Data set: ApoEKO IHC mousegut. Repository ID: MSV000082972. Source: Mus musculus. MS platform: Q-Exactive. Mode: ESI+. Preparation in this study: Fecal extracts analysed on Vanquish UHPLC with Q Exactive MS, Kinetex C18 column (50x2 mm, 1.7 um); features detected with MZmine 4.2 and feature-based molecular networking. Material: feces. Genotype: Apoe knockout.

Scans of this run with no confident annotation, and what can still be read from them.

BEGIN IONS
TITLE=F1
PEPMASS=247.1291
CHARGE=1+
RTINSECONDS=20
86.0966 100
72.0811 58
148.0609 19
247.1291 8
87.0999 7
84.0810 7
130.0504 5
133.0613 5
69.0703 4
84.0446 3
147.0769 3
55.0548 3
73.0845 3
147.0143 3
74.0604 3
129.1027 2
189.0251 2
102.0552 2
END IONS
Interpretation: Fragment formulas: 86.0966 C5H12N+, 72.0811 C4H10N+. Likely Val-Glu, CC(C)C(N)C(=O)NC(CCC(=O)O)C(=O)O or a close isomer (C10H18N2O5, [M+H]+). Likely class: Carboxylic acids and derivatives.
Ranked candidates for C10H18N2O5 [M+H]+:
Val-Glu, CC(C)C(N)C(=O)NC(CCC(=O)O)C(=O)O 0.71
none of these 0.29

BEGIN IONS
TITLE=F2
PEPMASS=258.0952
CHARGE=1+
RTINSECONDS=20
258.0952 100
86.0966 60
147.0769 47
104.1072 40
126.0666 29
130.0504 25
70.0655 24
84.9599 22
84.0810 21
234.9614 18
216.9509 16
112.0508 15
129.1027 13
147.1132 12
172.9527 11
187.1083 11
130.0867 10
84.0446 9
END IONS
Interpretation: Tentative composition C9H17NNaO6+. Another ion of the same compound would help confirm this.

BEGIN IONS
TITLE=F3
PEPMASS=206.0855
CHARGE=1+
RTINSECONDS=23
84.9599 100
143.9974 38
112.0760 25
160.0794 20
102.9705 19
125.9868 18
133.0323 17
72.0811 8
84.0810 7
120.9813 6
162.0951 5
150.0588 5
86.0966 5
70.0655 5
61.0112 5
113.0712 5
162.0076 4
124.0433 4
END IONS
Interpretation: Neutral losses: CH2O2 to 160.0794. Fragments: 160.0794 C7H14NOS+, 112.0760 C6H10NO+. Tentative composition C8H16NO3S+. Much of the strong signal is not assigned to this ion.

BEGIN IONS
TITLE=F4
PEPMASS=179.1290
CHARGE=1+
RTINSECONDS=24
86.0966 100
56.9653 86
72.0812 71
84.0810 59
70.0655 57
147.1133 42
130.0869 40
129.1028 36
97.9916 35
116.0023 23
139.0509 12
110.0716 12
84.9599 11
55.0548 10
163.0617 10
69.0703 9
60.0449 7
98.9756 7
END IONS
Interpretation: Low-mass fragments fit 110.0716 C5H8N3+, 84.0810 C5H10N+, 72.0812 C4H10N+, 70.0655 C4H8N+. Often a marker: 84.0810 (lysine or pipecolate immonium), 70.0655 (proline immonium); isomers are possible. Formula: undetermined. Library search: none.

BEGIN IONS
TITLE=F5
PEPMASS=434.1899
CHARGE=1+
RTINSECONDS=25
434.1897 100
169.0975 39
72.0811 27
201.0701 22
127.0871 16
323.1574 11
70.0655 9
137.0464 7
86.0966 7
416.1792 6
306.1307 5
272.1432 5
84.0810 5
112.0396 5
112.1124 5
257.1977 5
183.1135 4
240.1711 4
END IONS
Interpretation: Neutral losses: H2O to 416.1792. Likely formula C17H31N5O4S2 ([M+H]+, ion C17H32N5O4S2+). Likely class: Carboxylic acids and derivatives.

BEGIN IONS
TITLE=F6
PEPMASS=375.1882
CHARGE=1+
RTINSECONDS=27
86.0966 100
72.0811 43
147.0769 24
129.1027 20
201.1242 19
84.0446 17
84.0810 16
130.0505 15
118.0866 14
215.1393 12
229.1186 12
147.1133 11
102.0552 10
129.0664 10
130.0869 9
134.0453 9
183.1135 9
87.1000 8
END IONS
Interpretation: Assigned ions: 201.1242 C9H17N2O3+, 147.0769 C5H11N2O3+, 129.1027 C6H13N2O+, 86.0966 C5H12N+, 84.0446 C4H6NO+, 72.0811 C4H10N+. Tentatively Leu-Asp-Gln, CC(C)CC(N)C(=O)NC(CC(=O)O)C(=O)NC(CCC(N)=O)C(=O)O or a related isomer (C15H26N4O7, [M+H]+).
Ranked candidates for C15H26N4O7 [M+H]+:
Leu-Asp-Gln, CC(C)CC(N)C(=O)NC(CC(=O)O)C(=O)NC(CCC(N)=O)C(=O)O 0.16
none of these 0.84

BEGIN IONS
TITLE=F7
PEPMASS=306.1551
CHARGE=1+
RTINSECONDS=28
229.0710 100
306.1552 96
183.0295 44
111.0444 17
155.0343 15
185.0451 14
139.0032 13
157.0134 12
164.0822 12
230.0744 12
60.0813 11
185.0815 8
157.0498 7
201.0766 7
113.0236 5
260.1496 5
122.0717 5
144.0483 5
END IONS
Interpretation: Fragments: 229.0710 C10H13O6+, 157.0134 C6H5O5+, 155.0343 C7H7O4+, 111.0444 C6H7O2+. Tentative composition C13H24NO7+.

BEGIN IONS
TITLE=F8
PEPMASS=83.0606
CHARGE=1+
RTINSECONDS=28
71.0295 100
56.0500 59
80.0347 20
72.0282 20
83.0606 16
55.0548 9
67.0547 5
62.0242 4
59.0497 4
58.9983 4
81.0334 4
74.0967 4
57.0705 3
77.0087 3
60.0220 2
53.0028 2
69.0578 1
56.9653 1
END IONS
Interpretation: Neutral losses: HCN to 56.0500. The ion is C4H7N2+. This scan alone may not settle the call. Much of the strong signal is not assigned to this ion.

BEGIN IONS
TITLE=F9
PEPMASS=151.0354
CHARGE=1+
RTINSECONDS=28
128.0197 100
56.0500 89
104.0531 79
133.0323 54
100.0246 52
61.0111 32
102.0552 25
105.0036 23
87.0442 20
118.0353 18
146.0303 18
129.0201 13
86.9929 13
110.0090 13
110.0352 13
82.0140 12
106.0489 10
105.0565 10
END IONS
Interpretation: Low-mass fragments fit 87.0442 C4H7O2+. Formula: undetermined. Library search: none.

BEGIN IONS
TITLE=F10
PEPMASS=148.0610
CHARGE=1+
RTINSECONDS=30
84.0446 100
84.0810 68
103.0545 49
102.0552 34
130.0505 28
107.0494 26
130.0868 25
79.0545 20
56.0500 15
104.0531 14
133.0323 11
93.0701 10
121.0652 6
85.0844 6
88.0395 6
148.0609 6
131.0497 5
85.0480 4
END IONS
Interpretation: Neutral losses: H2O to 130.0505, CH2O2 to 102.0552, CH2O2 + H2O to 84.0446. Peaks explained: 130.0505 C5H8NO3+, 102.0552 C4H8NO2+, 88.0395 C3H6NO2+, 84.0446 C4H6NO+, 56.0500 C3H6N+. C5H9NO4, seen as [M+H]+; assigned to glutamic acid, NC(CCC(=O)O)C(=O)O.

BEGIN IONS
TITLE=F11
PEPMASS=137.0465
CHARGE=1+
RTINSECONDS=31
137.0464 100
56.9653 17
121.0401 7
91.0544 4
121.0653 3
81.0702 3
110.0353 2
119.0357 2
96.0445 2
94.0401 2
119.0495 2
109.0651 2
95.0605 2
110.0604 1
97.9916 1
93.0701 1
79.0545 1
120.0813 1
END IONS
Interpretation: Neutral losses: H2O to 119.0357, HCN to 110.0353. Fragment formulas: 119.0357 C5H3N4+, 110.0353 C4H4N3O+. Tentative composition C5H5N4O+.

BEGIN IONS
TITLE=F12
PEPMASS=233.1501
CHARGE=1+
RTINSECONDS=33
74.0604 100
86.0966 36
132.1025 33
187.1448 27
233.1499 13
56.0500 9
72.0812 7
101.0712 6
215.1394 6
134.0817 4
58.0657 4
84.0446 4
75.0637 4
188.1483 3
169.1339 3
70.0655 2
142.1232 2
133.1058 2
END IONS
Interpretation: Neutral losses: CH2O2 to 187.1448. Peaks explained: 187.1448 C9H19N2O2+, 132.1025 C6H14NO2+, 86.0966 C5H12N+, 74.0604 C3H8NO+, 72.0812 C4H10N+, 56.0500 C3H6N+. Likely formula C10H20N2O4 ([M+H]+, ion C10H21N2O4+).
Ranked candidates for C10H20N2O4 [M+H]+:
Threonylleucine, CC(C)CC(NC(=O)C(N)C(C)O)C(=O)O 0.30
Thr-Ile, CCC(C)C(NC(=O)C(N)C(C)O)C(=O)O 0.10
none of these 0.60

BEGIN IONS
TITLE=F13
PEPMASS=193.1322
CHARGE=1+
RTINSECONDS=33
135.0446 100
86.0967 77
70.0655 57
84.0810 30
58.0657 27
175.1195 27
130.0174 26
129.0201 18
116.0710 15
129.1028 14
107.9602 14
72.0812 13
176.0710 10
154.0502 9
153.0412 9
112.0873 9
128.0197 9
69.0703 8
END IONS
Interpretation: Tentative composition C11H17N2O+.

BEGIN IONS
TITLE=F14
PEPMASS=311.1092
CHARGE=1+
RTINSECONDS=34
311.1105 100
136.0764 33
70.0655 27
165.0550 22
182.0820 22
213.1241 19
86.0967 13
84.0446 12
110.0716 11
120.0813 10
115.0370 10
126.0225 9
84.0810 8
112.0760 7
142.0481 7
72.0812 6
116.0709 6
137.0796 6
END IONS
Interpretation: Low-mass fragments fit 116.0709 C5H10NO2+, 110.0716 C5H8N3+, 86.0967 C5H12N+, 84.0810 C5H10N+, 84.0446 C4H6NO+, 72.0812 C4H10N+, 70.0655 C4H8N+. Often a marker: 110.0716 (histidine immonium), 86.0967 (leucine or isoleucine immonium), 84.0810 (lysine or pipecolate immonium); isomers are possible. Formula: undetermined. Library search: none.

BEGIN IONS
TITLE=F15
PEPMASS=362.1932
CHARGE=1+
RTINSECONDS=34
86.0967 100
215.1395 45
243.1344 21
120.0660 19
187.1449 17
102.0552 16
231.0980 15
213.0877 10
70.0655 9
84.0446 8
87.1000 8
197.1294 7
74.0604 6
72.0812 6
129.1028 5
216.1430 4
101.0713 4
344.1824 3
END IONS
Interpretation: Fragments: 243.1344 C11H19N2O4+, 215.1395 C10H19N2O3+, 86.0967 C5H12N+. Tentatively Leu-Thr-Glu, CC(C)CC(N)C(=O)NC(C(=O)NC(CCC(=O)O)C(=O)O)C(C)O or a related isomer (C15H27N3O7, [M+H]+).
Ranked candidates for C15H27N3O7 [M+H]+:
Leu-Glu-Thr, CC(C)CC(N)C(=O)NC(CCC(=O)O)C(=O)NC(C(=O)O)C(C)O 0.09
Ile-Glu-Thr, CCC(C)C(N)C(=O)NC(CCC(=O)O)C(=O)NC(C(=O)O)C(C)O 0.05
Leu-Thr-Glu, CC(C)CC(N)C(=O)NC(C(=O)NC(CCC(=O)O)C(=O)O)C(C)O 0.04
none of these 0.82
